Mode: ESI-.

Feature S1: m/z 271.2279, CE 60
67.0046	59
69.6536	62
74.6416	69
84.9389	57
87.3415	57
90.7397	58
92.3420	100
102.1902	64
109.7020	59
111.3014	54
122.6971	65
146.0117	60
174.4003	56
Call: Ion formula probably C16H31O3-. Much of the strong signal is not assigned to this ion. Observed at 9.6 min.

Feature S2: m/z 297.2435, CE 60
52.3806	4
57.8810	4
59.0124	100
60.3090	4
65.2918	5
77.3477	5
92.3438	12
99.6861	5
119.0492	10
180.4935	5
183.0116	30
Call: Ion formula probably C18H33O3-. Observed at 9.6 min.

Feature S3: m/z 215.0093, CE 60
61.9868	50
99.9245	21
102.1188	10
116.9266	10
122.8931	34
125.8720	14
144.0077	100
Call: Likely inorganic or metal-containing ion. Confidence 0.80. Observed at 9.4 min.

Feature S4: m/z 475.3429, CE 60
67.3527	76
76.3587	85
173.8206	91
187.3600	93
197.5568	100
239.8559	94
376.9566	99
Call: Ion formula probably C29H47O5-. Much of the strong signal is not assigned to this ion. Observed at 9.3 min.

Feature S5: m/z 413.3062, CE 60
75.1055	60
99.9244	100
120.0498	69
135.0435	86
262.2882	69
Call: Ion formula probably C27H41O3-. This scan alone may not settle the call. Much of the strong signal is not assigned to this ion. Observed at 9.4 min.

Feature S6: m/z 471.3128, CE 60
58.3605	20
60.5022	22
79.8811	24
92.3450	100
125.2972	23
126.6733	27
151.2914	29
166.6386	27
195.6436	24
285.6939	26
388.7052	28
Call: Ion formula probably C29H43O5-. This scan alone may not settle the call. Much of the strong signal is not assigned to this ion. Observed at 9.7 min.

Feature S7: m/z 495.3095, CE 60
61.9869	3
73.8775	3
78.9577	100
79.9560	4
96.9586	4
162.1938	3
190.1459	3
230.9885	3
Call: Ion formula probably C24H48O8P-. This scan alone may not settle the call. Observed at 9.6 min.

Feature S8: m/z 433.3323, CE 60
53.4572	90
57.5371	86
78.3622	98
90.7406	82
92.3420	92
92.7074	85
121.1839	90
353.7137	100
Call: Ion formula probably C27H45O4-. This scan alone may not settle the call. Much of the strong signal is not assigned to this ion. Observed at 9.2 min.

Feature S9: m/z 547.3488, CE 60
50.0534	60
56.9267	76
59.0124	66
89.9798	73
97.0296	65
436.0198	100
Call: Ion formula probably C28H51O10-. Much of the strong signal is not assigned to this ion. Observed at 9.3 min.

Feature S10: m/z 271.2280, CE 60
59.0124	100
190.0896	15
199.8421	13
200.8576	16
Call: Ion formula C16H31O3-; adduct and structure open. Much of the strong signal is not assigned to this ion. Observed at 9.3 min.

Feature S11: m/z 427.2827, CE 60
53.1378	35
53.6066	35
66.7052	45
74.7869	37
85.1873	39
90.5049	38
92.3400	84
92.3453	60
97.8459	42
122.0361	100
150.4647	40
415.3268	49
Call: Ion formula probably C25H40NaO4-. Another ion of the same compound would help confirm this. Much of the strong signal is not assigned to this ion. Observed at 9.6 min.

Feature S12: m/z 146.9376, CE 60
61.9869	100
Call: Likely inorganic or metal-containing ion. Confidence 0.80. The spectrum may be mixed. Observed at 9.5 min.

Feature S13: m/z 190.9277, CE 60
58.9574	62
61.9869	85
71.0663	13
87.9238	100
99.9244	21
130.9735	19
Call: Likely inorganic or metal-containing ion. Confidence 0.80. Observed at 9.3 min.

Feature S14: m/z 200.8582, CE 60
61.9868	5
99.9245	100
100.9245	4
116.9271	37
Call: Likely inorganic or metal-containing ion. Confidence 0.80. Observed at 9.5 min.

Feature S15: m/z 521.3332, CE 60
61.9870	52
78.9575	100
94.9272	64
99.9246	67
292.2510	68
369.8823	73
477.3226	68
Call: Ion formula probably C26H49O10-. This scan alone may not settle the call. Much of the strong signal is not assigned to this ion. Observed at 9.2 min.

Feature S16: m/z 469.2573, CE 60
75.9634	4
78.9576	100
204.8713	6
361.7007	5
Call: Ion formula probably C21H42O9P-. Observed at 9.5 min.

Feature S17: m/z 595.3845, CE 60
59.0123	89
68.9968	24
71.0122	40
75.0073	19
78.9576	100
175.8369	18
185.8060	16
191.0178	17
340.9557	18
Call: Ion formula probably C33H55O9-. This scan alone may not settle the call. Much of the strong signal is not assigned to this ion. Observed at 9.4 min.

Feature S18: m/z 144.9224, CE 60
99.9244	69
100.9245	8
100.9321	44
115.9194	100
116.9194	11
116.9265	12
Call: Likely inorganic or metal-containing ion. Confidence 0.80. Observed at 9.5 min.

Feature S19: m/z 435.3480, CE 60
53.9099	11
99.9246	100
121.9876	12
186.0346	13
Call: Ion formula probably C27H47O4-. This scan alone may not settle the call. Much of the strong signal is not assigned to this ion. Observed at 9.7 min.

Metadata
Acquired on: Thermo Q Exactive Orbitrap
This injection: run type: pooled QC; material: Feces; duration: 2 weeks; chromatography: Reversed phase; ACQUITY UPLC HSS T3 (100 x 2.1mm, 1.8um)
Study: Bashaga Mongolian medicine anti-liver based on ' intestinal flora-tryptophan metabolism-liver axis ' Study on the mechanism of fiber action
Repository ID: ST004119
